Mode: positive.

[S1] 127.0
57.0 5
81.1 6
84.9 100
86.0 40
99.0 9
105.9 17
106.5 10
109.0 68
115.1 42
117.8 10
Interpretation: Best ion formula, uncertain: C6H7O3+. The call may need more than this one scan. Eluted at 922 s. Energy setting: 35.

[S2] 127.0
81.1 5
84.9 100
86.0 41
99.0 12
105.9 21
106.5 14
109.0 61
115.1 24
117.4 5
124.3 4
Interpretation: Best ion formula, uncertain: C6H7O3+. The call may need more than this one scan. Eluted at 946 s. Energy setting: 35.

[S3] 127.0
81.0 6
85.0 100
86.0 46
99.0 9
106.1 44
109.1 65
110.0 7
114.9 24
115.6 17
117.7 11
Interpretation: Best ion formula, uncertain: C6H7O3+. The call may need more than this one scan. Eluted at 905 s. Energy setting: 35.

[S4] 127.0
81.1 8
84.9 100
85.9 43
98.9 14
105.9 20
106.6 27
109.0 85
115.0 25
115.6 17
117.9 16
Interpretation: Best ion formula, uncertain: C6H7O3+. The call may need more than this one scan. Eluted at 910 s. Energy setting: 35.

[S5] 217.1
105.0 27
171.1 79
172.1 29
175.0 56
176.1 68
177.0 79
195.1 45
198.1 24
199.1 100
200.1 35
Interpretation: Best ion formula, uncertain: C10H17O5+. The call may need more than this one scan. Eluted at 946 s. Energy setting: 35.

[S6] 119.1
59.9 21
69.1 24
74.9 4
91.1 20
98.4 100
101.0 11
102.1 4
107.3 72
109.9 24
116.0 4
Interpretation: Best ion formula, uncertain: C6H15O2+. The call may need more than this one scan. Eluted at 926 s. Energy setting: 35.

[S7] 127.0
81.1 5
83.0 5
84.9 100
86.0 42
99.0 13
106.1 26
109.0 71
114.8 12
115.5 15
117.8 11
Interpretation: Best ion formula, uncertain: C6H7O3+. The call may need more than this one scan. Eluted at 898 s. Energy setting: 35.

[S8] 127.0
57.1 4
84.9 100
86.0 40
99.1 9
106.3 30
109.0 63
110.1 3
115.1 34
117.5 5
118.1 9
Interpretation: Best ion formula, uncertain: C6H7O3+. The call may need more than this one scan. Eluted at 927 s. Energy setting: 35.

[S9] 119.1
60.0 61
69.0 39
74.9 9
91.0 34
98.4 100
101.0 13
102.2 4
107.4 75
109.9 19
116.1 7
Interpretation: Best ion formula, uncertain: C6H15O2+. The call may need more than this one scan. Eluted at 901 s. Energy setting: 35.

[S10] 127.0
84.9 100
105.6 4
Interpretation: Best ion formula, uncertain: C6H7O3+. The call may need more than this one scan. Eluted at 943 s. Energy setting: 35.

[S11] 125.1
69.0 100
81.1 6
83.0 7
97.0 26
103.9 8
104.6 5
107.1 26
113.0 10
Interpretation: Best ion formula, uncertain: C7H13N2+. The call may need more than this one scan. Eluted at 950 s. Energy setting: 35.

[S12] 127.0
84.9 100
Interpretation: Best ion formula, uncertain: C6H7O3+. The call may need more than this one scan. Eluted at 934 s. Energy setting: 35.

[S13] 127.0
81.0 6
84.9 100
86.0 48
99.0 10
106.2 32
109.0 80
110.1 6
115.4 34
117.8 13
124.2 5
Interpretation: Best ion formula, uncertain: C6H7O3+. The call may need more than this one scan. Eluted at 903 s. Energy setting: 35.

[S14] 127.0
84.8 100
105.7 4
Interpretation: Best ion formula, uncertain: C6H7O3+. The call may need more than this one scan. Eluted at 915 s. Energy setting: 35.

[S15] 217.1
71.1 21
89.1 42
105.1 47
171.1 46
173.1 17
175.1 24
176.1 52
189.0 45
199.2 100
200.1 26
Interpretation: Best ion formula, uncertain: C10H17O5+. The call may need more than this one scan. Eluted at 944 s. Energy setting: 35.

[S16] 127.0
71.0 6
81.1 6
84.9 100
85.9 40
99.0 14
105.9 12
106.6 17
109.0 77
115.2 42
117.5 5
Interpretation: Best ion formula, uncertain: C6H7O3+. The call may need more than this one scan. Eluted at 930 s. Energy setting: 35.

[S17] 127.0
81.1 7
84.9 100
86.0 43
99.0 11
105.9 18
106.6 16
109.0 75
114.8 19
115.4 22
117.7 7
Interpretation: Best ion formula, uncertain: C6H7O3+. The call may need more than this one scan. Eluted at 949 s. Energy setting: 35.

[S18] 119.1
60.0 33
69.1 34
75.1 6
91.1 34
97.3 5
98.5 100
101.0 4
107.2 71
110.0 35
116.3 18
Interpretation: Best ion formula, uncertain: C6H15O2+. The call may need more than this one scan. Eluted at 904 s. Energy setting: 35.

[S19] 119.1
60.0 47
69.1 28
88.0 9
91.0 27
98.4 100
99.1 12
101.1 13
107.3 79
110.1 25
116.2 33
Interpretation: Best ion formula, uncertain: C6H15O2+. The call may need more than this one scan. Eluted at 899 s. Energy setting: 35.

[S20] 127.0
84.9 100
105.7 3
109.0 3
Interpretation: Best ion formula, uncertain: C6H7O3+. The call may need more than this one scan. Eluted at 907 s. Energy setting: 35.

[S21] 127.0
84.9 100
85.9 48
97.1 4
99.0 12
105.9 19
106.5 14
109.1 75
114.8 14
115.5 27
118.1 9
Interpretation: Best ion formula, uncertain: C6H7O3+. The call may need more than this one scan. Eluted at 917 s. Energy setting: 35.

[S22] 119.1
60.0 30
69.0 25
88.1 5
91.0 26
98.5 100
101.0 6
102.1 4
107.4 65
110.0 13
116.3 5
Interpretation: Best ion formula, uncertain: C6H15O2+. The call may need more than this one scan. Eluted at 921 s. Energy setting: 35.

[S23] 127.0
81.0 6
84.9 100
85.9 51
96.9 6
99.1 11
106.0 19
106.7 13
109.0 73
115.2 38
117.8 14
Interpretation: Best ion formula, uncertain: C6H7O3+. The call may need more than this one scan. Eluted at 920 s. Energy setting: 35.

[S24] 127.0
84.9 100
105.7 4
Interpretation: Best ion formula, uncertain: C6H7O3+. The call may need more than this one scan. Eluted at 912 s. Energy setting: 35.

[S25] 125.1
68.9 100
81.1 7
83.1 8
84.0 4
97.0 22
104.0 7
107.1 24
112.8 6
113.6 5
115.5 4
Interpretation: Best ion formula, uncertain: C7H13N2+. The call may need more than this one scan. Eluted at 945 s. Energy setting: 35.

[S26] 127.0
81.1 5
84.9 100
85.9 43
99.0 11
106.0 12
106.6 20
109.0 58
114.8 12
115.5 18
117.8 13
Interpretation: Best ion formula, uncertain: C6H7O3+. The call may need more than this one scan. Eluted at 901 s. Energy setting: 35.

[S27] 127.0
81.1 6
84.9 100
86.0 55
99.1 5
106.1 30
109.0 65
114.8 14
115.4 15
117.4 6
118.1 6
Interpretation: Best ion formula, uncertain: C6H7O3+. The call may need more than this one scan. Eluted at 937 s. Energy setting: 35.

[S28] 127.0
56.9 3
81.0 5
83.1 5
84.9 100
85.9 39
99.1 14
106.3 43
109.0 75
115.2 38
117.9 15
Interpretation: Best ion formula, uncertain: C6H7O3+. The call may need more than this one scan. Eluted at 896 s. Energy setting: 35.

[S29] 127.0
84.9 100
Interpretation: Best ion formula, uncertain: C6H7O3+. The call may need more than this one scan. Eluted at 941 s. Energy setting: 35.

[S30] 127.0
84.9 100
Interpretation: Best ion formula, uncertain: C6H7O3+. The call may need more than this one scan. Eluted at 932 s. Energy setting: 35.

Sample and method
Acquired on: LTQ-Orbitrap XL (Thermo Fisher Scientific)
Sample: blank or medium control
Study: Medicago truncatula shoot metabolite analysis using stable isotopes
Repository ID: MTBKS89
